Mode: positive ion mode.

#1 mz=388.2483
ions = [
    (189.151, 3, "C13H19N+•"),
    (201.151, 3, "C14H19N+•"),
    (232.134, 5, "C14H18NO2+"),
    (233.141, 10, "C14H19NO2+•"),
    (244.205, 6, "C17H26N+"),
    (246.150, 7, "C15H20NO2+"),
    (289.203, 11, "C18H27NO2+•"),
    (342.243, 6, "C22H32NO2+ loss of CH2O2"),
    (356.191, 9),
    (388.248, 100, "C23H34NO4+ (precursor)")
]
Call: Tentative composition C23H34NO4+. tR 11.7 min. Energy setting: 32.

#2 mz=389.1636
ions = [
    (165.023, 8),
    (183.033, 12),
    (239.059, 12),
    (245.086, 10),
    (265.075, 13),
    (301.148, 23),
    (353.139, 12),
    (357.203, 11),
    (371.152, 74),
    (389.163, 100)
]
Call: Likely metal adduct ion. tR 11.6 min. Energy setting: 32.

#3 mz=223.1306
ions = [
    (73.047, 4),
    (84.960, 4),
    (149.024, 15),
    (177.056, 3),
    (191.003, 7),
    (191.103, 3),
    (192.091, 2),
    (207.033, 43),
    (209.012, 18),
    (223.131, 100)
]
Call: Likely siloxane background ion. tR 11.5 min. Energy setting: 32.

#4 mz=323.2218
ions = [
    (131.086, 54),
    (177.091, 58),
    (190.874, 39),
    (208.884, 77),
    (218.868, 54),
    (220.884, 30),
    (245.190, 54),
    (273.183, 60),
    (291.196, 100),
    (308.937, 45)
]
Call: Tentative composition C19H31O4+. tR 11.7 min. Energy setting: 32.

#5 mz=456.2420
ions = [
    (71.086, 13, "C5H11+"),
    (99.080, 14, "C6H11O+"),
    (105.070, 14, "C8H9+"),
    (117.070, 11, "C9H9+"),
    (120.081, 24, "C8H10N+"),
    (131.086, 42, "C10H11+"),
    (133.102, 17, "C10H13+"),
    (208.134, 18, "C12H18NO2+"),
    (296.164, 28),
    (410.269, 100)
]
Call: Tentative composition C23H38NO6S+. Another ion of the same compound would help confirm this. The spectrum may be mixed. tR 11.5 min. Energy setting: 32.

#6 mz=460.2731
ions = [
    (72.081, 9, "C4H10N+"),
    (84.081, 12, "C5H10N+"),
    (99.081, 8, "C6H11O+"),
    (105.070, 10, "C8H9+"),
    (107.049, 10, "C7H7O+"),
    (148.043, 13, "C5H10NO2S+"),
    (277.214, 9),
    (303.232, 100, "C20H31O2+"),
    (442.261, 16, "C23H40NO5S+ loss of H2O"),
    (451.276, 11)
]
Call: Tentative composition C23H42NO6S+. Another ion of the same compound would help confirm this. tR 11.7 min. Energy setting: 32.

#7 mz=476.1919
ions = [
    (69.070, 7, "C5H9+"),
    (84.081, 9, "C5H10N+"),
    (86.097, 10, "C5H12N+"),
    (112.076, 27, "C6H10NO+"),
    (123.044, 7, "C7H7O2+"),
    (169.065, 16, "C12H9O+"),
    (215.071, 31, "C13H11O3+"),
    (300.159, 100, "C18H22NO3+"),
    (466.786, 8),
    (467.286, 7)
]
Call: Ion C24H30NO9+, likely [M+H]+ of C24H29NO9; structure open. tR 11.5 min. Energy setting: 32.

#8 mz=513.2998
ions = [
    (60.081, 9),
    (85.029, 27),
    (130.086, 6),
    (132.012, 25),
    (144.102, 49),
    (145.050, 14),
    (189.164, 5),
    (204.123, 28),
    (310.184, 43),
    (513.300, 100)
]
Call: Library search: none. Tentative formulas, best first: C26H45N2O6S+ (97% of fragment height). Assuming C26H45N2O6S+: assigned ions: 310.184 C17H28NO2S+, 204.123 C9H18NO4+, 189.164 C14H21+, 145.050 C6H9O4+, 144.102 C7H14NO2+, 132.012 C4H6NO2S+, 130.086 C6H12NO2+, 85.029 C4H5O2+, 60.081 C3H10N+. tR 11.7 min. Energy setting: 32.

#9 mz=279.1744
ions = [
    (169.101, 4, "C13H13+"),
    (181.101, 5, "C14H13+ loss of C6H10O"),
    (183.117, 4, "C14H15+ loss of C6H8O"),
    (195.117, 9, "C15H15+ loss of C5H8O"),
    (197.096, 3, "C14H13O+ loss of C6H10"),
    (211.113, 4, "C15H15O+ loss of C5H8"),
    (219.116, 4, "C17H15+ loss of C3H8O"),
    (235.148, 4, "C18H19+ loss of C2H4O"),
    (261.164, 16, "C20H21+ loss of H2O"),
    (279.174, 100, "C20H23O+ (precursor)")
]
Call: Tentatively the lipid FA 20:8 (C20H24O2, [M+H-H2O]+). tR 11.6 min. Energy setting: 32.

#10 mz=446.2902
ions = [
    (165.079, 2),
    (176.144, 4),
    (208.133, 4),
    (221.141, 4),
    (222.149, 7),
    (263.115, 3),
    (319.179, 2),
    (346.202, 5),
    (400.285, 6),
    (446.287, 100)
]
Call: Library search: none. Tentative formulas, best first: C26H40NO5+ (88% of fragment height). Top candidate: [M+H]+ of C26H39NO5. Assuming C26H40NO5+: fragment formulas: 400.285 C25H38NO3+, 346.202 C20H28NO4+, 222.149 C13H20NO2+, 208.133 C12H18NO2+, 176.144 C12H18N+. Mass differences fit CH2O2 to 400.285. The spectrum may be mixed. tR 11.7 min. Energy setting: 32.

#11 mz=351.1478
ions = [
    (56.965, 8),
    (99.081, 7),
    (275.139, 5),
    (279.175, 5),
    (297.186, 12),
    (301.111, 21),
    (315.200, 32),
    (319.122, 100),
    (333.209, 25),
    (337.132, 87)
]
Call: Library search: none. No confident formula. Mass differences fit CH4O to 319.122. Fragments with one fitting formula: 99.081 C6H11O+. The spectrum may be mixed. tR 11.7 min. Energy setting: 32.

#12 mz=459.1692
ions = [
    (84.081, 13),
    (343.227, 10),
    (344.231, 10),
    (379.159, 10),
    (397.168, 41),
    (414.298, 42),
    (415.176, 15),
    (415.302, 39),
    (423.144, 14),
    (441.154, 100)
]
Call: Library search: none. No confident formula. Fragments with one fitting formula: 84.081 C5H10N+. tR 11.5 min. Energy setting: 32.

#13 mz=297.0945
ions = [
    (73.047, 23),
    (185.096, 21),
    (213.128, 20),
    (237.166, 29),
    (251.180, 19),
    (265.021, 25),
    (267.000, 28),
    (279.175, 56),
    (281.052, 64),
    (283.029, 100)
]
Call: Tentative composition C12H18NaO7+. This spectrum alone may not be enough to confirm it. The spectrum may be mixed. tR 11.5 min. Energy setting: 32.

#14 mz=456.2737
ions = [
    (99.080, 2, "C6H11O+"),
    (105.070, 2, "C8H9+"),
    (120.081, 3, "C8H10N+"),
    (131.086, 6, "C10H11+"),
    (133.102, 2, "C10H13+"),
    (177.090, 2),
    (208.133, 2, "C12H18NO2+"),
    (296.164, 4, "C19H22NO2+"),
    (410.270, 12, "C26H36NO3+ loss of CH2O2"),
    (456.274, 100, "C27H38NO5+ (precursor)")
]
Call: Ion C27H38NO5+, likely [M+H]+ of C27H37NO5; structure open. tR 11.5 min. Energy setting: 32.

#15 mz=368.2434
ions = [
    (67.054, 57, "C5H7+"),
    (81.070, 100, "C6H9+"),
    (84.081, 51),
    (95.085, 83, "C7H11+"),
    (117.071, 57),
    (256.001, 47),
    (297.183, 94)
]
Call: Tentative composition C20H34NO5+. tR 11.6 min. Energy setting: 32.

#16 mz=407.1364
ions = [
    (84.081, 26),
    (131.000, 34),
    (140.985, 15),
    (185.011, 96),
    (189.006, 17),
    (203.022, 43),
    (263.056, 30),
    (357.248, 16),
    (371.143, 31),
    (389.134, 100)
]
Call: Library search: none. No confident formula. Fragments with one fitting formula: 84.081 C5H10N+. Possible markers: 84.081 (lysine or pipecolate immonium). tR 11.6 min. Energy setting: 32.

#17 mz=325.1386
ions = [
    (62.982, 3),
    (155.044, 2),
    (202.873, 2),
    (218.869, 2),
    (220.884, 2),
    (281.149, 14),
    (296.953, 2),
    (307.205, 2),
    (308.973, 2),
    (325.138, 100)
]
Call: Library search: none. No confident formula. Mass differences fit CO2 to 281.149. tR 11.7 min. Energy setting: 32.

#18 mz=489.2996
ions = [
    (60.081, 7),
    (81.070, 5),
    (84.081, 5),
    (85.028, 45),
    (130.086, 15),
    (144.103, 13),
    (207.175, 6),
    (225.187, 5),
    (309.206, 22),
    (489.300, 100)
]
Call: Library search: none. No confident formula. Fragments with one fitting formula: 130.086 C6H12NO2+, 85.028 C4H5O2+, 84.081 C5H10N+, 81.070 C6H9+, 60.081 C3H10N+. Possible markers: 85.028 (the acylcarnitine marker). tR 11.6 min. Energy setting: 32.

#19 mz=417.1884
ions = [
    (216.077, 8),
    (243.100, 14, "C13H16NaO3+"),
    (299.203, 3),
    (313.178, 29, "C18H26NaO3+"),
    (327.192, 5, "C19H28NaO3+ loss of C2H2O4"),
    (355.188, 100, "C20H28NaO4+ loss of CH2O3"),
    (381.170, 3),
    (399.190, 12)
]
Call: Tentative composition C21H30NaO7+. Another ion of the same compound would help confirm this. tR 11.6 min. Energy setting: 32.

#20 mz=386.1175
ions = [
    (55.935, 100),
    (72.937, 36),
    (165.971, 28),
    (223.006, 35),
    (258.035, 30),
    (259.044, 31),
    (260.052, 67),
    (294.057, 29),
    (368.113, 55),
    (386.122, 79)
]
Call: Reads as iron adduct ion (FeC17H29NO3Cl+). tR 11.6 min. Energy setting: 32.

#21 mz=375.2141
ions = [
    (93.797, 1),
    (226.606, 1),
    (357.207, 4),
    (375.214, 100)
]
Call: The ion is C20H32NaO5+. A better scan would help confirm this. tR 11.5 min. Energy setting: 32.

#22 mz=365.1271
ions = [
    (56.965, 6),
    (202.873, 4),
    (218.869, 9),
    (219.070, 5, "C10H11N4S+"),
    (275.134, 5),
    (301.112, 17, "C15H17N4OS+ loss of CH2O2 + H2O"),
    (319.122, 100, "C15H19N4O2S+ loss of CH2O2"),
    (336.936, 19),
    (337.132, 65, "C15H21N4O3S+ loss of CO"),
    (355.143, 17)
]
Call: Tentative composition C16H21N4O4S+. Another ion of the same compound would help confirm this. tR 11.7 min. Energy setting: 32.

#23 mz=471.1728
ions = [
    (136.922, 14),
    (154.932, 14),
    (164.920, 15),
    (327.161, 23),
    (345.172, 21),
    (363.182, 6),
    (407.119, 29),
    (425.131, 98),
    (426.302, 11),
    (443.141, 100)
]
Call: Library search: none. No confident formula. Mass differences fit C2H4 to 443.141, C2H6O to 425.131. tR 11.6 min. Energy setting: 32.

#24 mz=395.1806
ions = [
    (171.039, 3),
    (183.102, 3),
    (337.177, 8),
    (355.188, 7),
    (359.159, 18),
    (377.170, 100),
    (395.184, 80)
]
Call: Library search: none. Tentative formulas, best first: C15H33NaO8P+ (72% of fragment height). Top candidate: [M+Na]+ of C15H33O8P. Assuming C15H33NaO8P+: peaks explained: 377.170 C15H31NaO7P+, 355.188 C15H32O7P+, 337.177 C15H30O6P+. Mass differences fit H2O to 377.170. The spectrum may be mixed. tR 11.6 min. Energy setting: 32.

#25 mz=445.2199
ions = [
    (142.939, 6),
    (299.200, 4),
    (302.174, 3),
    (318.192, 3),
    (339.192, 8, "C20H28NaO3+"),
    (383.223, 5),
    (409.199, 20),
    (427.209, 58, "C23H32NaO6+ loss of H2O"),
    (428.240, 4),
    (445.219, 100, "C23H34NaO7+ (precursor)")
]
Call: Tentative composition C23H34NaO7+. tR 11.6 min. Energy setting: 32.

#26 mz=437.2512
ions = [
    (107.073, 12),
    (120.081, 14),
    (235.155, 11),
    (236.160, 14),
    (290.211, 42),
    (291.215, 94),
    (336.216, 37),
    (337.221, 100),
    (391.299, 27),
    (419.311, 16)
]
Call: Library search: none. No confident formula. Fragments with one fitting formula: 120.081 C8H10N+. tR 11.5 min. Energy setting: 32.

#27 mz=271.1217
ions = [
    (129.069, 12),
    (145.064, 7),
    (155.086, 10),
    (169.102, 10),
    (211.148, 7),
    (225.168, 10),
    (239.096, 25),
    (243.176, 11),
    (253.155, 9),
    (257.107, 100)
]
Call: Likely metal adduct ion. A better scan would help confirm this. tR 11.5 min. Energy setting: 32.

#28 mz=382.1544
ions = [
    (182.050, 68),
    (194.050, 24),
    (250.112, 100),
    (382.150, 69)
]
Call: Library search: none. No confident formula. Mass differences fit C5H8O4 to 250.112. tR 11.8 min. Energy setting: 32.

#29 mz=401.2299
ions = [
    (369.115, 1),
    (383.219, 2, "C22H32NaO4+ loss of H2O"),
    (401.230, 100, "C22H34NaO5+ (precursor)")
]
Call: Tentative composition C22H34NaO5+. tR 11.6 min. Energy setting: 32.

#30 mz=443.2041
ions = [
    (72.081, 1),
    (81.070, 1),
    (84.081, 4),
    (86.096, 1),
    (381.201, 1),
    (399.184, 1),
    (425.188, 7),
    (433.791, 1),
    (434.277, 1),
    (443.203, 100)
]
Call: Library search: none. No confident formula. Fragments with one fitting formula: 86.096 C5H12N+, 84.081 C5H10N+, 81.070 C6H9+, 72.081 C4H10N+. Possible markers: 86.096 (leucine or isoleucine immonium), 84.081 (lysine or pipecolate immonium). tR 11.5 min. Energy setting: 32.

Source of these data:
Source: Homo sapiens
Acquired on: Thermo Q Exactive HF-X Orbitrap
Study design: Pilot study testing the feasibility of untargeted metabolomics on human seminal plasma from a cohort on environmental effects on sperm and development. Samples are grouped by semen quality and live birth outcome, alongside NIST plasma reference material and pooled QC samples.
Run details: birth outcome: Live birth; clinical group: low semen quality; material: seminal plasma; chromatography: Reversed phase; Acquity UPLC HSS T3 C18 (100 x 2.1mm, 1.8um); seminal quality: LSQ
Study: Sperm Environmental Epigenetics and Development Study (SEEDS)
